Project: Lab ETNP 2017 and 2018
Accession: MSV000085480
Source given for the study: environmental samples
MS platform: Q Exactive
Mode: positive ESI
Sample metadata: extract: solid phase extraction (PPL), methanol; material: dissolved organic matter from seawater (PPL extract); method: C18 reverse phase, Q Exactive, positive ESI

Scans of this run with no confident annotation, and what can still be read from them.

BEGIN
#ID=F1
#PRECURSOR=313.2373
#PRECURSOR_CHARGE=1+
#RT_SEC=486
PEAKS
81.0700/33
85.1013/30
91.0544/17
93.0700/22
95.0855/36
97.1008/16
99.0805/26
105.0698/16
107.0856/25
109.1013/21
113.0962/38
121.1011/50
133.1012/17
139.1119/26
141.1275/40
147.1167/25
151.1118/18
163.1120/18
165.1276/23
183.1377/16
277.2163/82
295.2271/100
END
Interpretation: Composition C18H33O4+; not identified further. This scan alone may not settle the call.
Peak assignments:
- 81.0700 C6H9+
- 85.1013 C6H13+
- 91.0544 C7H7+
- 93.0700 C7H9+
- 95.0855 C7H11+
- 97.1008 C7H13+
- 99.0805 C6H11O+
- 105.0698 C8H9+
- 107.0856 C8H11+
- 109.1013 C8H13+
- 113.0962 C7H13O+
- 121.1011 C9H13+ (C9H20O4 lost)
- 133.1012 C10H13+ (C8H20O4 lost)
- 139.1119 C9H15O+ (C9H18O3 lost)
- 141.1275 C9H17O+ (C9H16O3 lost)
- 147.1167 C11H15+ (C7H18O4 lost)
- 151.1118 C10H15O+ (C8H18O3 lost)
- 163.1120 C11H15O+ (C7H18O3 lost)
- 165.1276 C11H17O+ (C7H16O3 lost)
- 183.1377 C11H19O2+ (C7H14O2 lost)
- 277.2163 C18H29O2+ (2 H2O lost)
- 295.2271 C18H31O3+ (H2O lost)
Possible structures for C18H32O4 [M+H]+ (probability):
- CCCCCC1OC1CC1OC1CCCCCCCC(=O)O (0.06)
- something else (0.94)

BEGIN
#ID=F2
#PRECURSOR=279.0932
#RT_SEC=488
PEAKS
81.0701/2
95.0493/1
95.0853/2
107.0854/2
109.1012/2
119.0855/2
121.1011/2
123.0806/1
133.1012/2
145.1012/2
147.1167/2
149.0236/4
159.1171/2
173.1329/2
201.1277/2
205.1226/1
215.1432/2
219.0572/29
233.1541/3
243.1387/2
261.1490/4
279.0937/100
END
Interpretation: Composition C18H16OP+; not identified further.

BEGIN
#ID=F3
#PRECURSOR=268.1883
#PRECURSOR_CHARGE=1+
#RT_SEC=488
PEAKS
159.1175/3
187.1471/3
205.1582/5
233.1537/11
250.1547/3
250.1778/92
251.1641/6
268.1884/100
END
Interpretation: Best ion formula, uncertain: C13H27NNaO3+. This scan alone may not settle the call.
Peak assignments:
- 250.1778 C13H25NNaO2+ (H2O lost)
- 268.1884 C13H27NNaO3+ (precursor)

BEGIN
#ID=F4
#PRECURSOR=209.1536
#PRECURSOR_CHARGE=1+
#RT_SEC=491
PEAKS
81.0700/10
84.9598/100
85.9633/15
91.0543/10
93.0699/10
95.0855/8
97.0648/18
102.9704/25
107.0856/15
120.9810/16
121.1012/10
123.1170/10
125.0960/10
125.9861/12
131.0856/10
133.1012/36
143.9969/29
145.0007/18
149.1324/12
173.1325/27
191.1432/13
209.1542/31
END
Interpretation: Likely formula C13H20O2 ([M+H]+, ion C13H21O2+).

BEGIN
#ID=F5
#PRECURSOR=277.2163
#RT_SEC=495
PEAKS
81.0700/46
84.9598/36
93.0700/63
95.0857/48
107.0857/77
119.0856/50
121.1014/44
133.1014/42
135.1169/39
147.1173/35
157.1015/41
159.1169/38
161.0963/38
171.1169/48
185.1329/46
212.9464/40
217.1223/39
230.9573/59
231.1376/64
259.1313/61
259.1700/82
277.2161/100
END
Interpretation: Composition C18H29O2+; not identified further.
Peak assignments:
- 81.0700 C6H9+ (C12H20O2 lost)
- 93.0700 C7H9+ (C11H20O2 lost)
- 95.0857 C7H11+ (C11H18O2 lost)
- 107.0857 C8H11+ (C10H18O2 lost)
- 119.0856 C9H11+ (C9H18O2 lost)
- 121.1014 C9H13+ (C9H16O2 lost)
- 133.1014 C10H13+ (C8H16O2 lost)
- 135.1169 C10H15+ (C8H14O2 lost)
- 147.1173 C11H15+ (C7H14O2 lost)
- 159.1169 C12H15+ (C6H14O2 lost)
- 161.0963 C11H13O+ (C7H16O lost)
- 277.2161 C18H29O2+ (precursor)

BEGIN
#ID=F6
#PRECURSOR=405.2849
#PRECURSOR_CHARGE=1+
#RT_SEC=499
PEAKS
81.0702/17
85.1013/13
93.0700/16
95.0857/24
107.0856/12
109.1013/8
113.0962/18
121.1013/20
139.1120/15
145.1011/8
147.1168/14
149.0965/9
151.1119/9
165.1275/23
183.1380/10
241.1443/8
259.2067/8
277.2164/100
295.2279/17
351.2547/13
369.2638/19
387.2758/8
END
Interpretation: Tentatively the lipid MG 18:1;O3 (C21H40O7, [M+H]+).
Peak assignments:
- 81.0702 C6H9+
- 85.1013 C6H13+
- 93.0700 C7H9+
- 95.0857 C7H11+
- 107.0856 C8H11+
- 109.1013 C8H13+
- 113.0962 C7H13O+
- 121.1013 C9H13+
- 139.1120 C9H15O+
- 145.1011 C11H13+
- 147.1168 C11H15+
- 149.0965 C10H13O+
- 151.1119 C10H15O+
- 165.1275 C11H17O+
- 183.1380 C11H19O2+
- 259.2067 C18H27O+ (C3H14O6 lost)
- 277.2164 C18H29O2+ (C3H12O5 lost)
- 295.2279 C18H31O3+ (C3H10O4 lost)
- 369.2638 C21H37O5+ (2 H2O lost)

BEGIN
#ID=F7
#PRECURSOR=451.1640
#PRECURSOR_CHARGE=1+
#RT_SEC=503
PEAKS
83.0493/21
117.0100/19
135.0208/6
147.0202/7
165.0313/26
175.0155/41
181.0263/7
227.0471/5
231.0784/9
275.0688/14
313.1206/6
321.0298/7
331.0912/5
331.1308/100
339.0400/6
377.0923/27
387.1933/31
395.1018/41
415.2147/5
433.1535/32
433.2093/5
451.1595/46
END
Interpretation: Best ion formula, uncertain: C19H33O8P2+.
Peak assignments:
- 83.0493 C5H7O+
- 135.0208 C4H8O3P+
- 147.0202 C5H8O3P+
- 165.0313 C5H10O4P+
- 175.0155 C6H8O4P+
- 181.0263 C5H10O5P+
- 227.0471 C10H12O4P+
- 231.0784 C10H16O4P+
- 313.1206 C15H22O5P+ (C4H11O3P lost)
- 321.0298 C11H15O7P2+ (C8H18O lost)
- 339.0400 C11H17O8P2+ (C8H16 lost)
- 377.0923 C15H23O7P2+ (C4H10O lost)
- 395.1018 C15H25O8P2+ (C4H8 lost)
- 433.1535 C19H31O7P2+ (H2O lost)
- 451.1595 C19H33O8P2+ (precursor)

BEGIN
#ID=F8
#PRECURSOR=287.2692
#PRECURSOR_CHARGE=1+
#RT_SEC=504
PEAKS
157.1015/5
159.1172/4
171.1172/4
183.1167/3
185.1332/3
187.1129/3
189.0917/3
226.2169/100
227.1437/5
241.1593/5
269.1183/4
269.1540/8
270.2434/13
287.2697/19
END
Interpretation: Likely formula C16H34N2O2 ([M+H]+, ion C16H35N2O2+). This scan alone may not settle the call.
Peak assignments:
- 226.2169 C14H28NO+ (C2H7NO lost)
- 270.2434 C16H32NO2+ (NH3 lost)
- 287.2697 C16H35N2O2+ (precursor)

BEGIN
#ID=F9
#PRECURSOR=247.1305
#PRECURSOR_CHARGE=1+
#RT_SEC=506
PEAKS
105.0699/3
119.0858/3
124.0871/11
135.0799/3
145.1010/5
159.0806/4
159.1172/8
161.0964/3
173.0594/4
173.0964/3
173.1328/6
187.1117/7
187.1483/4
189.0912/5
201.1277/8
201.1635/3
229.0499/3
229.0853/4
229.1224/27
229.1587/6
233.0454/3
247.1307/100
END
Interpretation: Best ion formula, uncertain: C13H20NaO3+.

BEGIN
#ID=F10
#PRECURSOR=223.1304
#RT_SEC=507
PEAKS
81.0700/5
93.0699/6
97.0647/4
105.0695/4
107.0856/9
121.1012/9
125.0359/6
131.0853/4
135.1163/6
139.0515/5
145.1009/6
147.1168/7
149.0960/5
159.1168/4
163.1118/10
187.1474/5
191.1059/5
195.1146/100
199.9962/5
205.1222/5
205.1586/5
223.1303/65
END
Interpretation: Best ion formula, uncertain: C11H20NaO3+. This scan alone may not settle the call. Much of the strong signal is not assigned to this ion.

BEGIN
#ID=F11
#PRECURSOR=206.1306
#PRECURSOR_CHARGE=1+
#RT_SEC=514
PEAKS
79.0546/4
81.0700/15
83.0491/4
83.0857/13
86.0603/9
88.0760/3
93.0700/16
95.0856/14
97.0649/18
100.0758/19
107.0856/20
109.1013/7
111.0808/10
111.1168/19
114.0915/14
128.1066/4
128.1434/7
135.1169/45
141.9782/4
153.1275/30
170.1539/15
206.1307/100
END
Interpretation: Best ion formula, uncertain: C10H21ClNO+.
Peak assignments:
- 79.0546 C6H7+ (C4H14ClNO lost)
- 81.0700 C6H9+ (C4H12ClNO lost)
- 83.0491 C5H7O+ (C5H14ClN lost)
- 83.0857 C6H11+ (C4H10ClNO lost)
- 86.0603 C4H8NO+ (C6H13Cl lost)
- 88.0760 C4H10NO+ (C6H11Cl lost)
- 93.0700 C7H9+ (C3H12ClNO lost)
- 95.0856 C7H11+ (C3H10ClNO lost)
- 97.0649 C6H9O+ (C4H12ClN lost)
- 100.0758 C5H10NO+ (C5H11Cl lost)
- 107.0856 C8H11+ (C2H10ClNO lost)
- 109.1013 C8H13+ (C2H8ClNO lost)
- 111.0808 C7H11O+ (C3H10ClN lost)
- 111.1168 C8H15+ (C2H6ClNO lost)
- 114.0915 C6H12NO+ (C4H9Cl lost)
- 128.1066 C7H14NO+ (C3H7Cl lost)
- 128.1434 C8H18N+ (C2H3ClO lost)
- 170.1539 C10H20NO+ (HCl lost)
- 206.1307 C10H21ClNO+ (precursor)

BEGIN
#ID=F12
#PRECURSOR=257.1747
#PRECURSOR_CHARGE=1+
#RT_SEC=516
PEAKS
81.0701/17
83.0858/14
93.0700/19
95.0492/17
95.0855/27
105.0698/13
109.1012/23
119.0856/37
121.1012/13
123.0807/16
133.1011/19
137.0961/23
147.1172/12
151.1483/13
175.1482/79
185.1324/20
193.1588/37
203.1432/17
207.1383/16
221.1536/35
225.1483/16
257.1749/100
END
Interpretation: Tentatively the lipid FA 14:2;O2 (C14H24O4, [M+H]+).
Peak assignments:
- 81.0701 C6H9+ (C8H16O4 lost)
- 83.0858 C6H11+ (C8H14O4 lost)
- 93.0700 C7H9+ (C7H16O4 lost)
- 95.0492 C6H7O+ (C8H18O3 lost)
- 95.0855 C7H11+ (C7H14O4 lost)
- 105.0698 C8H9+ (C6H16O4 lost)
- 109.1012 C8H13+ (C6H12O4 lost)
- 119.0856 C9H11+ (C5H14O4 lost)
- 121.1012 C9H13+ (C5H12O4 lost)
- 123.0807 C8H11O+ (C6H14O3 lost)
- 133.1011 C10H13+ (C4H12O4 lost)
- 137.0961 C9H13O+ (C5H12O3 lost)
- 147.1172 C11H15+ (C3H10O4 lost)
- 151.1483 C11H19+ (C3H6O4 lost)
- 175.1482 C13H19+ (CH6O4 lost)
- 185.1324 C14H17+ (H8O4 lost)
- 193.1588 C13H21O+ (CH2O2 + H2O lost)
- 203.1432 C14H19O+ (3 H2O lost)
- 207.1383 C13H19O2+ (CH6O2 lost)
- 221.1536 C14H21O2+ (2 H2O lost)
- 225.1483 C13H21O3+ (CH4O lost)
- 257.1749 C14H25O4+ (precursor)

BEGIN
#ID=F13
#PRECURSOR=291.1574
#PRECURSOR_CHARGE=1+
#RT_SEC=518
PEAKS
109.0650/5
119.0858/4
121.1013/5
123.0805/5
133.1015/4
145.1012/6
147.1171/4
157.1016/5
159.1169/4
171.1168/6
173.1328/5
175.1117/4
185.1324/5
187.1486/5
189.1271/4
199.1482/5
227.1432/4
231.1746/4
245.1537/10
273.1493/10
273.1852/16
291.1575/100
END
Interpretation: Composition C15H24NaO4+; not identified further. Another ion of the same compound would help confirm this.
Peak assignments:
- 109.0650 C7H9O+ (C8H15NaO3 lost)
- 119.0858 C9H11+ (C6H13NaO4 lost)
- 121.1013 C9H13+ (C6H11NaO4 lost)
- 123.0805 C8H11O+ (C7H13NaO3 lost)
- 133.1015 C10H13+ (C5H11NaO4 lost)
- 145.1012 C11H13+ (C4H11NaO4 lost)
- 147.1171 C11H15+ (C4H9NaO4 lost)
- 157.1016 C12H13+ (C3H11NaO4 lost)
- 159.1169 C12H15+ (C3H9NaO4 lost)
- 171.1168 C13H15+ (C2H9NaO4 lost)
- 173.1328 C13H17+ (C2H7NaO4 lost)
- 175.1117 C12H15O+ (C3H9NaO3 lost)
- 185.1324 C14H17+ (CH7NaO4 lost)
- 187.1486 C14H19+ (CH5NaO4 lost)
- 189.1271 C13H17O+ (C2H7NaO3 lost)
- 199.1482 C15H19+ (H5NaO4 lost)
- 291.1575 C15H24NaO4+ (precursor)

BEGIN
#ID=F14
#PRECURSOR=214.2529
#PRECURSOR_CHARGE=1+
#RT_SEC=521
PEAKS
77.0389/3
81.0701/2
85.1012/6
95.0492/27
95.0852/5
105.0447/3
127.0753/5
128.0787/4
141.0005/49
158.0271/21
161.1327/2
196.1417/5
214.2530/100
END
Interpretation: Best ion formula, uncertain: C14H32N+.

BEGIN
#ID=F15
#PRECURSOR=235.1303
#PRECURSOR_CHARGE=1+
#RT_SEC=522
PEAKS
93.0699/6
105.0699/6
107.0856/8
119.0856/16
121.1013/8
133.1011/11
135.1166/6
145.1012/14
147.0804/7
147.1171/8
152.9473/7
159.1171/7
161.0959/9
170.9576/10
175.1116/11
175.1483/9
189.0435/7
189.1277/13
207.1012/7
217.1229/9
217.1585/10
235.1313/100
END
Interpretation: Best ion formula, uncertain: C12H20NaO3+.
Peak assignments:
- 93.0699 C7H9+ (C5H11NaO3 lost)
- 105.0699 C8H9+ (C4H11NaO3 lost)
- 107.0856 C8H11+ (C4H9NaO3 lost)
- 119.0856 C9H11+ (C3H9NaO3 lost)
- 121.1013 C9H13+ (C3H7NaO3 lost)
- 133.1011 C10H13+ (C2H7NaO3 lost)
- 135.1166 C10H15+ (C2H5NaO3 lost)
- 145.1012 C11H13+ (CH7NaO3 lost)
- 147.0804 C10H11O+ (C2H9NaO2 lost)
- 147.1171 C11H15+ (CH5NaO3 lost)
- 159.1171 C12H15+ (H5NaO3 lost)
- 161.0959 C11H13O+ (CH7NaO2 lost)
- 175.1116 C12H15O+ (H5NaO2 lost)
- 235.1313 C12H20NaO3+ (precursor)
